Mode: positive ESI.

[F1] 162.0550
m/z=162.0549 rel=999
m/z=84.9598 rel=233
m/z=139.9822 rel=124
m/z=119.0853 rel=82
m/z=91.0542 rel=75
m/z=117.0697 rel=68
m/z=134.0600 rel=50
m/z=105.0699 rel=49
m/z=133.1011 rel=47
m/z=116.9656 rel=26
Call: Tentative composition C9H8NO2+. A better scan would help confirm this. RT 2.8 min.

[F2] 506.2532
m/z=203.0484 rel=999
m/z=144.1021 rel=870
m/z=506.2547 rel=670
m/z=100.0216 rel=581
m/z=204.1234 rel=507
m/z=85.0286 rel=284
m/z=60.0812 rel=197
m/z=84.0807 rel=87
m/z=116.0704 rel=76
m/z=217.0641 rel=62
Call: Small ions: 144.1021 C7H14NO2+, 116.0704 C5H10NO2+, 85.0286 C4H5O2+, 84.0807 C5H10N+, 60.0812 C3H10N+. Ranked ion formulas (unconfirmed): C22H40N3O8S+, score 0.11. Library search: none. RT 2.8 min.

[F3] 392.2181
m/z=199.1441 rel=999 label=C10H19N2O2+
m/z=98.0965 rel=490 label=C6H12N+
m/z=88.0758 rel=377 label=C4H10NO+
m/z=86.0965 rel=219 label=C5H12N+
m/z=171.1491 rel=189 label=C9H19N2O+
m/z=227.1386 rel=149 label=C11H19N2O3+
m/z=155.1179 rel=132 label=C8H15N2O+
m/z=70.0655 rel=118 label=C4H8N+
m/z=166.0864 rel=92 label=C9H12NO2+
m/z=184.0423 rel=79
Call: Tentative composition C20H30N3O5+. Estimated probability 0.62. RT 2.8 min.

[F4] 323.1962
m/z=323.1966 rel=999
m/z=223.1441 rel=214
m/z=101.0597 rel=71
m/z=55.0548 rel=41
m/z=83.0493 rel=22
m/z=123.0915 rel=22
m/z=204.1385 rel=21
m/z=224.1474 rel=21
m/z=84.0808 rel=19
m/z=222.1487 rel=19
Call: Ranked ion formulas (unconfirmed): C17H27N2O4+, score 0.84. Under C17H27N2O4+: assigned ions: 223.1441 C12H19N2O2+, 222.1487 C13H20NO2+, 204.1385 C13H18NO+, 123.0915 C7H11N2+, 101.0597 C5H9O2+, 84.0808 C5H10N+, 83.0493 C5H7O+, 55.0548 C4H7+. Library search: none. RT 2.8 min.

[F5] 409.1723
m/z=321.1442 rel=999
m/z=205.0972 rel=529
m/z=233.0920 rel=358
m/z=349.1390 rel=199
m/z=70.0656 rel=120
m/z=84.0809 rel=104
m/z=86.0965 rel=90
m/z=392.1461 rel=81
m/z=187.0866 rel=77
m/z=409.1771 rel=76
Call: Small ions: 86.0965 C5H12N+, 84.0809 C5H10N+, 70.0656 C4H8N+. Ranked ion formulas (unconfirmed): C18H25N4O7+, score 0.49. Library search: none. RT 2.8 min.

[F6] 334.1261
m/z=290.1366 rel=999 label=C14H21NNaO4+ (CO2 lost)
m/z=334.1256 rel=481 label=C15H21NNaO6+ precursor
m/z=84.0810 rel=334 label=C5H10N+
m/z=70.0656 rel=124 label=C4H8N+
m/z=134.9052 rel=77
m/z=160.9994 rel=64
m/z=162.8223 rel=62
m/z=50.9737 rel=47
Call: Tentative composition C15H21NNaO6+. This ion alone may not settle the call. Estimated probability 0.81. RT 2.8 min.

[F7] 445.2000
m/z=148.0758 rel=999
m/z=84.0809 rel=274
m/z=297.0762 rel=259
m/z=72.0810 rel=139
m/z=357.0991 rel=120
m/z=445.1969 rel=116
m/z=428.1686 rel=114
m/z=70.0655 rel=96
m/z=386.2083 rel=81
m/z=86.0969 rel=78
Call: Small ions: 86.0969 C5H12N+, 84.0809 C5H10N+, 72.0810 C4H10N+, 70.0655 C4H8N+. Ranked ion formulas (unconfirmed): C20H33N2O7S+, score 0.09. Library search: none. RT 2.8 min.

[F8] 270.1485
m/z=270.1497 rel=999 label=C17H20NO2+ precursor
m/z=170.0963 rel=579 label=C12H12N+
m/z=224.1109 rel=200
m/z=55.0548 rel=122 label=C4H7+
m/z=204.1008 rel=98
m/z=101.0598 rel=94 label=C5H9O2+
m/z=125.0419 rel=84
m/z=84.0809 rel=82 label=C5H10N+
m/z=170.0830 rel=74
m/z=188.0712 rel=71 label=C11H10NO2+ (C6H10 lost)
Call: Ion C17H20NO2+, likely [M+H]+ of C17H19NO2; structure open. A better scan would help confirm this. Estimated probability 0.78. RT 2.8 min.

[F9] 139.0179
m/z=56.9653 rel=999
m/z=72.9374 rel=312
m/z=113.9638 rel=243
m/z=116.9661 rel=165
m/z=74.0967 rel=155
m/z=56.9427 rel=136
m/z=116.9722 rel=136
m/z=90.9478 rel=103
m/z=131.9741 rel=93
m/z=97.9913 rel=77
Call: Reads as inorganic or metal-containing ion. Estimated probability 0.80. RT 2.8 min.

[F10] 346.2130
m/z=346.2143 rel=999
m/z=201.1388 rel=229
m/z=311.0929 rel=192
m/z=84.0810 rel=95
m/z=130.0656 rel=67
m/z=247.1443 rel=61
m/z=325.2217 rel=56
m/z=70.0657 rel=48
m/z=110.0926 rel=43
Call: Small ions: 130.0656 C9H8N+, 84.0810 C5H10N+, 70.0657 C4H8N+. No formula scored well. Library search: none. RT 2.8 min.

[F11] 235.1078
m/z=235.1078 rel=999 label=C12H15N2O3+ precursor
m/z=217.0974 rel=764 label=C12H13N2O2+ (H2O lost)
m/z=191.0815 rel=601 label=C10H11N2O2+ (C2H4O lost)
m/z=189.1025 rel=164 label=C11H13N2O+ (CH2O2 lost)
m/z=147.0918 rel=137 label=C9H11N2+ (C3H4O3 lost)
m/z=173.0713 rel=53 label=C10H9N2O+ (C2H6O2 lost)
m/z=218.1015 rel=46
m/z=161.1077 rel=44 label=C10H13N2+ (C2H2O3 lost)
Call: [M+H]+ of C12H14N2O3; best candidate, uncertain: 4-(2-hydroxyethyl)-6,7-dimethyl-1H-quinoxaline-2,3-dione, Cc1cc2[nH]c(=O)c(=O)n(CCO)c2cc1C. Estimated probability 0.56. RT 2.9 min.
Structure candidates for C12H14N2O3 [M+H]+, most likely first: 56% 4-(2-hydroxyethyl)-6,7-dimethyl-1H-quinoxaline-2,3-dione, Cc1cc2[nH]c(=O)c(=O)n(CCO)c2cc1C; 44% none of these

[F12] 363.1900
m/z=363.1919 rel=999 label=C19H27N2O5+ precursor
m/z=263.1391 rel=233 label=C14H19N2O3+
m/z=194.0811 rel=135 label=C10H12NO3+
m/z=152.0704 rel=86 label=C8H10NO2+
m/z=166.0861 rel=71 label=C9H12NO2+
m/z=101.0600 rel=22 label=C5H9O2+
m/z=55.0547 rel=19 label=C4H7+
m/z=84.0807 rel=16 label=C5H10N+
m/z=163.0866 rel=16 label=C9H11N2O+
m/z=275.1374 rel=15
Call: Tentative composition C19H27N2O5+. This ion alone may not settle the call. Estimated probability 0.63. RT 2.9 min.

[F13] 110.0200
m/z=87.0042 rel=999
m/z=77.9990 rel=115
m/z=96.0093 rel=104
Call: Probably not a sample metabolite as such: magnesium adduct ion, MgC2H4N3O+. A better scan would help confirm this. Estimated probability 0.90. RT 2.9 min.

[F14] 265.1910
m/z=265.1909 rel=999 label=C15H25N2O2+ precursor
m/z=101.0598 rel=344 label=C5H9O2+
m/z=165.1387 rel=284 label=C10H17N2+
m/z=55.0549 rel=207 label=C4H7+
m/z=109.0762 rel=178 label=C6H9N2+
m/z=59.0496 rel=132 label=C3H7O+
m/z=83.0493 rel=71 label=C5H7O+
m/z=131.0697 rel=38
m/z=209.1288 rel=36 label=C11H17N2O2+ (C4H8 lost)
m/z=182.8522 rel=29
Call: Tentative composition C15H25N2O2+. Estimated probability 0.63. RT 2.9 min.

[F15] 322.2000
m/z=322.2014 rel=999 label=C18H28NO4+ precursor
m/z=204.1382 rel=266 label=C13H18NO+
m/z=222.1502 rel=161 label=C13H20NO2+
m/z=101.0602 rel=147 label=C5H9O2+
m/z=89.0424 rel=99
m/z=177.1392 rel=96
m/z=72.0816 rel=32 label=C4H10N+
m/z=55.0550 rel=28 label=C4H7+
m/z=86.0968 rel=26 label=C5H12N+
Call: Tentative composition C18H28NO4+. A better scan would help confirm this. Estimated probability 0.72. RT 2.9 min.

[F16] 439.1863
m/z=201.0546 rel=999 label=C12H9O3+
m/z=439.1865 rel=732 label=C24H27N2O6+ precursor
m/z=256.0604 rel=691 label=C14H10NO4+
m/z=323.0909 rel=408 label=C19H15O5+
m/z=422.1600 rel=332 label=C24H24NO6+ (NH3 lost)
m/z=72.0812 rel=302 label=C4H10N+
m/z=298.1072 rel=233 label=C17H16NO4+
m/z=291.0644 rel=70 label=C18H11O4+
m/z=202.0581 rel=52
m/z=423.1649 rel=51
Call: Ion C24H27N2O6+, likely [M+H]+ of C24H26N2O6; structure open. Estimated probability 0.87. RT 3.0 min.

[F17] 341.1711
m/z=112.0758 rel=999 label=C6H10NO+
m/z=182.0815 rel=514 label=C9H12NO3+
m/z=210.0764 rel=378 label=C10H12NO4+
m/z=295.1651 rel=302 label=C15H23N2O4+ (CH2O2 lost)
m/z=114.0916 rel=296 label=C6H12NO+
m/z=341.1668 rel=283 label=C16H25N2O6+ precursor
m/z=251.1391 rel=225 label=C13H19N2O3+ (C3H6O3 lost)
m/z=140.0704 rel=145 label=C7H10NO2+
m/z=138.0914 rel=134 label=C8H12NO+
m/z=86.0965 rel=111 label=C5H12N+
Call: Tentative composition C16H25N2O6+. Estimated probability 0.89. RT 3.0 min.

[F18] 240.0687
m/z=164.0706 rel=999 label=C9H10NO2+ (C2H4OS lost)
m/z=120.0808 rel=422 label=C8H10N+
m/z=212.0740 rel=279 label=C10H14NO2S+ (CO lost)
m/z=131.0162 rel=271 label=C5H7O2S+
m/z=240.0690 rel=237 label=C11H14NO3S+ precursor
m/z=83.0129 rel=136 label=C4H3O2+
m/z=192.0656 rel=124 label=C10H10NO3+ (CH4S lost)
m/z=166.0686 rel=88 label=C9H12NS+ (C2H2O3 lost)
m/z=110.0601 rel=67 label=C6H8NO+
m/z=178.0863 rel=57 label=C10H12NO2+ (CH2OS lost)
Call: Tentative composition C11H14NO3S+. Estimated probability 0.58. RT 3.0 min.
Structure candidates for C11H13NO3S [M+H]+, most likely first: 10% CSCCC1C(=O)OCc2ccc(C=O)n21; 90% none of these

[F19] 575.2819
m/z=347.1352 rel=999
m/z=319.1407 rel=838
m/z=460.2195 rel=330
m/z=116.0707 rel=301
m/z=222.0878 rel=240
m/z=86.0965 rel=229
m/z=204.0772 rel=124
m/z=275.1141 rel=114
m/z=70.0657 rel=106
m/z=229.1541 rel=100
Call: Small ions: 116.0707 C5H10NO2+, 86.0965 C5H12N+, 70.0657 C4H8N+. No formula scored well. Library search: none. RT 3.0 min.

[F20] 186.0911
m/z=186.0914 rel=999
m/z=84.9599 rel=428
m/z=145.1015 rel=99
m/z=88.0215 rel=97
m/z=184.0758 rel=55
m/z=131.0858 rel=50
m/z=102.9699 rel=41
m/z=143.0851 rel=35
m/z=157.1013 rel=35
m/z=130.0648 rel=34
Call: Tentative composition C12H12NO+. May be an in-source fragment. RT 3.0 min.

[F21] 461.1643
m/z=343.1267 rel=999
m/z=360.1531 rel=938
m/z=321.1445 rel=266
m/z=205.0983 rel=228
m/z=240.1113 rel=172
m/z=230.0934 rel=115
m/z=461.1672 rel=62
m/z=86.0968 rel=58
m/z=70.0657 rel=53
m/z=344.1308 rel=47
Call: Small ions: 86.0968 C5H12N+, 70.0657 C4H8N+. No formula scored well. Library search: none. RT 3.0 min.

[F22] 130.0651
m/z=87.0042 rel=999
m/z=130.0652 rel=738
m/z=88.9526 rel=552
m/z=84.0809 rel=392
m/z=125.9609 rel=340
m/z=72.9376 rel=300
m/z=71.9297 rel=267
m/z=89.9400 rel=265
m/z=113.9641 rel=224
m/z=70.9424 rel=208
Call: The ion is C9H8N+. This ion alone may not settle the call. Much of the strong signal is not assigned to this ion. RT 3.0 min.

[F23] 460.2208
m/z=460.2199 rel=999 label=C25H31N3NaO4+ precursor
m/z=343.1282 rel=143 label=C19H18N3NaO2+•
m/z=360.1541 rel=102
m/z=84.0811 rel=29 label=C5H10N+
m/z=72.0811 rel=29 label=C4H10N+
m/z=86.0964 rel=25 label=C5H12N+
m/z=280.3351 rel=23
m/z=416.8759 rel=22
m/z=296.0953 rel=21
Call: Tentative composition C25H31N3NaO4+. A better scan would help confirm this. Estimated probability 0.81. RT 3.0 min.

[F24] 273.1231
m/z=84.0809 rel=999 label=C5H10N+
m/z=273.1231 rel=960 label=C15H17N2O3+ precursor
m/z=162.0550 rel=341 label=C9H8NO2+
Call: Tentative composition C15H17N2O3+. Estimated probability 0.64. RT 3.0 min.

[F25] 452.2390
m/z=146.0812 rel=999 label=C6H12NO3+
m/z=259.1645 rel=398 label=C12H23N2O4+
m/z=100.0755 rel=375 label=C5H10NO+
m/z=86.0965 rel=263 label=C5H12N+
m/z=116.0704 rel=75 label=C5H10NO2+
m/z=84.0808 rel=70 label=C5H10N+
m/z=133.0616 rel=66 label=C4H9N2O3+
m/z=70.0657 rel=51 label=C4H8N+
m/z=317.7645 rel=48
m/z=108.0365 rel=44
Call: Ion C22H34N3O7+, likely [M+H]+ of C22H33N3O7; structure open. Estimated probability 0.88. RT 3.0 min.

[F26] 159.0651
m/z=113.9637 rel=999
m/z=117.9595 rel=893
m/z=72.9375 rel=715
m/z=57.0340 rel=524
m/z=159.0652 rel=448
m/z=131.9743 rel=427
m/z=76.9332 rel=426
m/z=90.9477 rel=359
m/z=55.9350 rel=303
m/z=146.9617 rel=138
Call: Tentative composition C7H11O4+. A better scan would help confirm this. Much of the strong signal is not assigned to this ion. RT 3.0 min.

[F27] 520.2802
m/z=206.1175 rel=999 label=C12H16NO2+
m/z=520.2786 rel=299 label=C22H42N5O7S+ precursor
m/z=107.0491 rel=189 label=C7H7O+
m/z=425.2437 rel=170 label=C17H37N4O6S+ (C5H5NO lost)
m/z=220.1338 rel=162 label=C13H18NO2+
m/z=112.1120 rel=114 label=C7H14N+
m/z=149.0595 rel=91 label=C9H9O2+
m/z=277.1901 rel=87
m/z=70.0656 rel=41 label=C4H8N+
Call: Ion C22H42N5O7S+, likely [M+H]+ of C22H41N5O7S; structure open. A better scan would help confirm this. Estimated probability 0.89. RT 3.0 min.

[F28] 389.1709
m/z=389.1699 rel=999 label=C20H25N2O6+ precursor
m/z=289.1187 rel=317 label=C15H17N2O4+
m/z=84.0808 rel=47 label=C5H10N+
m/z=70.0656 rel=46 label=C4H8N+
m/z=116.0701 rel=37 label=C5H10NO2+
m/z=243.1488 rel=35 label=C15H19N2O+
m/z=240.0728 rel=31
m/z=221.0148 rel=31
m/z=75.1103 rel=30
m/z=113.0613 rel=28
Call: Ion C20H25N2O6+, likely [M+H]+ of C20H24N2O6; structure open. A better scan would help confirm this. Estimated probability 0.74. RT 3.0 min.

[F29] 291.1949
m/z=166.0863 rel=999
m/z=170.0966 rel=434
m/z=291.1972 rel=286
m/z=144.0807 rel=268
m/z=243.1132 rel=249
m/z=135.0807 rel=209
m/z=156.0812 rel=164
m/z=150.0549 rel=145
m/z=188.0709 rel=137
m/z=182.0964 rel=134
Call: The ion is C18H27O3+. A better scan would help confirm this. Much of the strong signal is not assigned to this ion. RT 3.1 min.

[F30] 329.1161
m/z=184.0428 rel=999 label=C8H10NO2S+
m/z=329.1162 rel=444 label=C14H21N2O5S+ precursor
m/z=283.1107 rel=130 label=C13H19N2O3S+ (CH2O2 lost)
m/z=72.0811 rel=93 label=C4H10N+
m/z=126.0551 rel=77 label=C6H8NO2+
m/z=124.0758 rel=57 label=C7H10NO+
m/z=185.0460 rel=42
Call: Tentative composition C14H21N2O5S+. Estimated probability 0.62. RT 3.1 min.

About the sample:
Sample origin: Rattus norvegicus
Mass spectrometer: Q Exactive
Study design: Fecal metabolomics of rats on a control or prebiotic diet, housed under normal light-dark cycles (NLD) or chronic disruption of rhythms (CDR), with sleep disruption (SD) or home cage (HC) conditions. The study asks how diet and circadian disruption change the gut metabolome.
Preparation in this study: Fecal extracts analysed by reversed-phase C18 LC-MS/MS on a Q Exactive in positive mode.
This injection: treatment: control diet; material: feces
Title: ONR Primary - Rat - fecal
